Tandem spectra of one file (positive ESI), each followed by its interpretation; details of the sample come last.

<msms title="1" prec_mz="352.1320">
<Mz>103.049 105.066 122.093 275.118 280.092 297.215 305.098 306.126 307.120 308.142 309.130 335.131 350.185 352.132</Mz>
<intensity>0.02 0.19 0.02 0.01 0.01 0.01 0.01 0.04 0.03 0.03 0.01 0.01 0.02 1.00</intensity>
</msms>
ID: Mass differences fit CO2 to 308.142, CH2O2 to 306.126. Low-mass fragments fit 103.049 C3H7N2O2+. Ranked ion formulas (unconfirmed): C16H22N3O4S+ (59% of fragment height). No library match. RT 12.2 min.

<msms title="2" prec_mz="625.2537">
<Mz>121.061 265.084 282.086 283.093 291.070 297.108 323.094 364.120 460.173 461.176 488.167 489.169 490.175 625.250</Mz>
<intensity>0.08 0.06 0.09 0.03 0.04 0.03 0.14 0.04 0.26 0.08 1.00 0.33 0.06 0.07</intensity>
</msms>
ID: Ion C36H37N2O8+, likely [M+H]+ of C36H36N2O8; structure open. RT 12.3 min.

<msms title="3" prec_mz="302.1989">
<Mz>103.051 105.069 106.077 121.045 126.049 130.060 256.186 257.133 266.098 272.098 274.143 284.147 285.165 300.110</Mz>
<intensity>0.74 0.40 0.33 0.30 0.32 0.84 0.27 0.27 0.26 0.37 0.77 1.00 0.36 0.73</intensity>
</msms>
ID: Formula: undetermined. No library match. RT 12.3 min.

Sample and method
Source: Niallia circulans
Mass spectrometer: micrOTOF-Q II
Preparation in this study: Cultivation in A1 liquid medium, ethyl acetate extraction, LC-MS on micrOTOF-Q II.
Material: culture extract
Extract: ethyl acetate
Medium: A1 liquid medium
Dataset: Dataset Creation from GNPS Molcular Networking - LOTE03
Keywords: Marine, Bacteria
